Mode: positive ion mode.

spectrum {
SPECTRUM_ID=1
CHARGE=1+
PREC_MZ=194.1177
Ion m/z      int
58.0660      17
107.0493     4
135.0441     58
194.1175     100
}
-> Tentatively (4-carboxyphenyl)methyl-trimethylazanium, C[N+](C)(C)Cc1ccc(C(=O)O)cc1 (C11H16NO2, [M]+). RT = 6.9 min.
Peak formulas, by exact mass: 58.0660 C3H8N+ (C8H8O2 lost); 107.0493 C7H7O+ (C4H9NO lost); 135.0441 C8H7O2+ (C3H9N lost); 194.1175 C11H16NO2+ (precursor)
Chance of each structure for C11H16NO2 [M]+: (4-carboxyphenyl)methyl-trimethylazanium, C[N+](C)(C)Cc1ccc(C(=O)O)cc1 58%; (3-carboxyphenyl)methyl-trimethylazanium, C[N+](C)(C)Cc1cccc(C(=O)O)c1 6%; none of these 36%

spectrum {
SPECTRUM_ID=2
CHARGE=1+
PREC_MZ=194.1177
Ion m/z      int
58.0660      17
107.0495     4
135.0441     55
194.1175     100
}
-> Tentatively (4-carboxyphenyl)methyl-trimethylazanium, C[N+](C)(C)Cc1ccc(C(=O)O)cc1 (C11H16NO2, [M]+). RT = 6.7 min.
Peak formulas, by exact mass: 58.0660 C3H8N+ (C8H8O2 lost); 107.0495 C7H7O+ (C4H9NO lost); 135.0441 C8H7O2+ (C3H9N lost); 194.1175 C11H16NO2+ (precursor)
Chance of each structure for C11H16NO2 [M]+: (4-carboxyphenyl)methyl-trimethylazanium, C[N+](C)(C)Cc1ccc(C(=O)O)cc1 58%; (3-carboxyphenyl)methyl-trimethylazanium, C[N+](C)(C)Cc1cccc(C(=O)O)c1 6%; none of these 36%

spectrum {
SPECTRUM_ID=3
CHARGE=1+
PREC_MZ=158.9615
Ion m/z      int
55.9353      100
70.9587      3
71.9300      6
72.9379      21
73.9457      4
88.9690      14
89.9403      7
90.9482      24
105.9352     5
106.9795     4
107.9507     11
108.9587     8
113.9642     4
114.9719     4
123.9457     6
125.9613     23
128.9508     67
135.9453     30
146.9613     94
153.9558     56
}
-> Reads as inorganic or metal-containing ion. RT = 6.9 min

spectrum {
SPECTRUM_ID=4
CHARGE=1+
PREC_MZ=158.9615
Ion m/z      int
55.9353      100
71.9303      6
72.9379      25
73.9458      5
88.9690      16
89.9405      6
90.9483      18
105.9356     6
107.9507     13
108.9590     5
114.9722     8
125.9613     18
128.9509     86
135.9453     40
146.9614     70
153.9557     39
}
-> Reads as inorganic or metal-containing ion. RT = 6.8 min

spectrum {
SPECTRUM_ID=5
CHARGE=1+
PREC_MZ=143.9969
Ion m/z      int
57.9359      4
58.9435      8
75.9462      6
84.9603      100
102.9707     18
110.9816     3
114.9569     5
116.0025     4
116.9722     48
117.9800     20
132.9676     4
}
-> Reads as inorganic or metal-containing ion. RT = 6.6 min

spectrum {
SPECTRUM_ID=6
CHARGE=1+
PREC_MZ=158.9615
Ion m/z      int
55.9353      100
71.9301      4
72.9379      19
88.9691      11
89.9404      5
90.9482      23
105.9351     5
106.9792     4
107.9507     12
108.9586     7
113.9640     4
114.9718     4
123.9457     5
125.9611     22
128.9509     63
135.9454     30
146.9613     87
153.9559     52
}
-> Reads as inorganic or metal-containing ion. RT = 7.0 min

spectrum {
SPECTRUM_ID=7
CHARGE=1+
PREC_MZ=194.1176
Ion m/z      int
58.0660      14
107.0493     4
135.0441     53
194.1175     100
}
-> Tentatively (4-carboxyphenyl)methyl-trimethylazanium, C[N+](C)(C)Cc1ccc(C(=O)O)cc1 (C11H16NO2, [M]+). RT = 6.6 min.
Peak formulas, by exact mass: 58.0660 C3H8N+ (C8H8O2 lost); 107.0493 C7H7O+ (C4H9NO lost); 135.0441 C8H7O2+ (C3H9N lost); 194.1175 C11H16NO2+ (precursor)
Chance of each structure for C11H16NO2 [M]+: (4-carboxyphenyl)methyl-trimethylazanium, C[N+](C)(C)Cc1ccc(C(=O)O)cc1 58%; (3-carboxyphenyl)methyl-trimethylazanium, C[N+](C)(C)Cc1cccc(C(=O)O)c1 6%; none of these 36%

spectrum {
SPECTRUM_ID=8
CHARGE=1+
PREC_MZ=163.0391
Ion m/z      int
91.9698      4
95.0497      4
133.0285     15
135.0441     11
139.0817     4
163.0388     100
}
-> Tentatively 4-Methylphthalic anhydride, Cc1ccc2c(c1)C(=O)OC2=O (C9H6O3, [M+H]+). RT = 6.6 min.
Peak formulas, by exact mass: 133.0285 C8H5O2+ (CH2O lost); 135.0441 C8H7O2+ (CO lost); 163.0388 C9H7O3+ (precursor)
Chance of each structure: 4-Methylphthalic anhydride, Cc1ccc2c(c1)C(=O)OC2=O as [M+H]+ 51%; 3-hydroxy-4-methoxy-3H-2-benzofuran-1-one, COc1cccc2c1C(O)OC2=O as [M+H-H2O]+ 10%; none of these 39%

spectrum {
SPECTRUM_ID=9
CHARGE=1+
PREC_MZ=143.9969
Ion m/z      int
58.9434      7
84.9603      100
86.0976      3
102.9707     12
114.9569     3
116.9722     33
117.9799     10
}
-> Reads as inorganic or metal-containing ion. RT = 6.7 min

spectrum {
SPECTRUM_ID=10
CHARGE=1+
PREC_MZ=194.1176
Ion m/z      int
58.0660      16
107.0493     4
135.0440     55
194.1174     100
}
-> Tentatively (4-carboxyphenyl)methyl-trimethylazanium, C[N+](C)(C)Cc1ccc(C(=O)O)cc1 (C11H16NO2, [M]+). RT = 6.8 min.
Peak formulas, by exact mass: 58.0660 C3H8N+ (C8H8O2 lost); 107.0493 C7H7O+ (C4H9NO lost); 135.0440 C8H7O2+ (C3H9N lost); 194.1174 C11H16NO2+ (precursor)
Chance of each structure for C11H16NO2 [M]+: (4-carboxyphenyl)methyl-trimethylazanium, C[N+](C)(C)Cc1ccc(C(=O)O)cc1 58%; (3-carboxyphenyl)methyl-trimethylazanium, C[N+](C)(C)Cc1cccc(C(=O)O)c1 6%; none of these 36%

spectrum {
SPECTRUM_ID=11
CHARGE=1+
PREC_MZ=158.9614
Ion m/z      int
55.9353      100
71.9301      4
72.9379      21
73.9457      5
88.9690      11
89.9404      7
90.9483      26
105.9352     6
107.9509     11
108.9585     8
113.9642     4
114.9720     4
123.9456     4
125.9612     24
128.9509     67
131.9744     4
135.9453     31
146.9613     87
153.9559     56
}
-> Reads as inorganic or metal-containing ion. RT = 6.9 min

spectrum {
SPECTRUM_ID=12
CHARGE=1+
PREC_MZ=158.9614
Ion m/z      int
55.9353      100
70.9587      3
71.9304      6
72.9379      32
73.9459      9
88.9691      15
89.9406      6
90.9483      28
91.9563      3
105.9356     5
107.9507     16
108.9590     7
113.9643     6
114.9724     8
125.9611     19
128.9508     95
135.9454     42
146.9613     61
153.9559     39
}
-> Reads as inorganic or metal-containing ion. RT = 6.8 min

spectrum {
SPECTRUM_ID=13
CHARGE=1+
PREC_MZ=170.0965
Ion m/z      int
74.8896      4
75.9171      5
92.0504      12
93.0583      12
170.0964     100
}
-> Composition C12H12N+; not identified further. A better scan would help confirm this. RT = 6.6 min.
Peak formulas, by exact mass: 92.0504 C6H6N+ (C6H6 lost); 93.0583 C6H7N+•; 170.0964 C12H12N+ (precursor)

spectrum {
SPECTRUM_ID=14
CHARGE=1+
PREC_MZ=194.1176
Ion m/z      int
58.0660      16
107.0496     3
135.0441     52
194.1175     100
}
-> Tentatively (4-carboxyphenyl)methyl-trimethylazanium, C[N+](C)(C)Cc1ccc(C(=O)O)cc1 (C11H16NO2, [M]+). RT = 6.9 min.
Peak formulas, by exact mass: 58.0660 C3H8N+ (C8H8O2 lost); 107.0496 C7H7O+ (C4H9NO lost); 135.0441 C8H7O2+ (C3H9N lost); 194.1175 C11H16NO2+ (precursor)
Chance of each structure for C11H16NO2 [M]+: (4-carboxyphenyl)methyl-trimethylazanium, C[N+](C)(C)Cc1ccc(C(=O)O)cc1 58%; (3-carboxyphenyl)methyl-trimethylazanium, C[N+](C)(C)Cc1cccc(C(=O)O)c1 6%; none of these 36%

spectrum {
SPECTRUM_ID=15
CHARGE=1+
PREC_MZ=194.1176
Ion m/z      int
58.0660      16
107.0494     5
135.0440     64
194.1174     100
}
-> Tentatively (4-carboxyphenyl)methyl-trimethylazanium, C[N+](C)(C)Cc1ccc(C(=O)O)cc1 (C11H16NO2, [M]+). RT = 6.7 min.
Peak formulas, by exact mass: 58.0660 C3H8N+ (C8H8O2 lost); 107.0494 C7H7O+ (C4H9NO lost); 135.0440 C8H7O2+ (C3H9N lost); 194.1174 C11H16NO2+ (precursor)
Chance of each structure for C11H16NO2 [M]+: (4-carboxyphenyl)methyl-trimethylazanium, C[N+](C)(C)Cc1ccc(C(=O)O)cc1 58%; (3-carboxyphenyl)methyl-trimethylazanium, C[N+](C)(C)Cc1cccc(C(=O)O)c1 6%; none of these 36%

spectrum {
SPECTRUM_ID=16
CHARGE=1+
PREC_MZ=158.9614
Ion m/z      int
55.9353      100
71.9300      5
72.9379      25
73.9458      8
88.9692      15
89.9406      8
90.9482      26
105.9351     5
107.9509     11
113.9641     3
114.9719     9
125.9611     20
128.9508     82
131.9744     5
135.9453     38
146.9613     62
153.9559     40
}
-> Reads as inorganic or metal-containing ion. RT = 6.9 min

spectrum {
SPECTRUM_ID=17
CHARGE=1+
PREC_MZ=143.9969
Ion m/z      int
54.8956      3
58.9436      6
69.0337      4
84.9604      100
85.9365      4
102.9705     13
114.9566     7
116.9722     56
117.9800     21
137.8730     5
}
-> Reads as inorganic or metal-containing ion. RT = 6.9 min

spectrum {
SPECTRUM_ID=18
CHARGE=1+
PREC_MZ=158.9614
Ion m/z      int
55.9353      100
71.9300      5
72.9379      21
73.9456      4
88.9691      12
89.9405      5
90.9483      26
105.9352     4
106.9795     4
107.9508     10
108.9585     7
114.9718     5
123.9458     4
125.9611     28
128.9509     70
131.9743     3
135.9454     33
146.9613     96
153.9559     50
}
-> Reads as inorganic or metal-containing ion. RT = 6.7 min

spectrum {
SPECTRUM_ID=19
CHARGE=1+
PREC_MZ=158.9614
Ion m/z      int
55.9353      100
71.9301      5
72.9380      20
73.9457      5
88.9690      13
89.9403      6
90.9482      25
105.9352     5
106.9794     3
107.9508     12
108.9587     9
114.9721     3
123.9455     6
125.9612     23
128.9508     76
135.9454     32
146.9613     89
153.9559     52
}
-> Reads as inorganic or metal-containing ion. RT = 6.6 min

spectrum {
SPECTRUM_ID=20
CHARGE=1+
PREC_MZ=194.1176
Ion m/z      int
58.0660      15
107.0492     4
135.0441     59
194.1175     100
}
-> Tentatively (4-carboxyphenyl)methyl-trimethylazanium, C[N+](C)(C)Cc1ccc(C(=O)O)cc1 (C11H16NO2, [M]+). RT = 6.9 min.
Peak formulas, by exact mass: 58.0660 C3H8N+ (C8H8O2 lost); 107.0492 C7H7O+ (C4H9NO lost); 135.0441 C8H7O2+ (C3H9N lost); 194.1175 C11H16NO2+ (precursor)
Chance of each structure for C11H16NO2 [M]+: (4-carboxyphenyl)methyl-trimethylazanium, C[N+](C)(C)Cc1ccc(C(=O)O)cc1 58%; (3-carboxyphenyl)methyl-trimethylazanium, C[N+](C)(C)Cc1cccc(C(=O)O)c1 6%; none of these 36%

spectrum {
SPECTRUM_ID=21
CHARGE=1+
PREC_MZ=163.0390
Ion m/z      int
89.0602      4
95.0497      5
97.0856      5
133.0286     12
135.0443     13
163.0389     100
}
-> Tentatively 4-Methylphthalic anhydride, Cc1ccc2c(c1)C(=O)OC2=O (C9H6O3, [M+H]+). RT = 6.7 min.
Peak formulas, by exact mass: 133.0286 C8H5O2+ (CH2O lost); 135.0443 C8H7O2+ (CO lost); 163.0389 C9H7O3+ (precursor)
Chance of each structure: 4-Methylphthalic anhydride, Cc1ccc2c(c1)C(=O)OC2=O as [M+H]+ 51%; 3-hydroxy-4-methoxy-3H-2-benzofuran-1-one, COc1cccc2c1C(O)OC2=O as [M+H-H2O]+ 13%; 3-(furan-2-yl)furan-2-carbaldehyde, O=Cc1occc1-c1ccco1 as [M+H]+ 6%; none of these 30%

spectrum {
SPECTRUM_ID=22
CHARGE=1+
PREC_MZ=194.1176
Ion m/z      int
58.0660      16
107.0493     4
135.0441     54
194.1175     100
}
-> Tentatively (4-carboxyphenyl)methyl-trimethylazanium, C[N+](C)(C)Cc1ccc(C(=O)O)cc1 (C11H16NO2, [M]+). RT = 6.8 min.
Peak formulas, by exact mass: 58.0660 C3H8N+ (C8H8O2 lost); 107.0493 C7H7O+ (C4H9NO lost); 135.0441 C8H7O2+ (C3H9N lost); 194.1175 C11H16NO2+ (precursor)
Chance of each structure for C11H16NO2 [M]+: (4-carboxyphenyl)methyl-trimethylazanium, C[N+](C)(C)Cc1ccc(C(=O)O)cc1 58%; (3-carboxyphenyl)methyl-trimethylazanium, C[N+](C)(C)Cc1cccc(C(=O)O)c1 6%; none of these 36%

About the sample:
Source: Pueraria montana var. lobata
Instrument: orbitrap Q-Exactive focus
Material: extract stock solution in buffer
Treatment: no jejunum exposure
Time: 0 min
Data set: 2107 absorption Pueraria montana lobata
Accession: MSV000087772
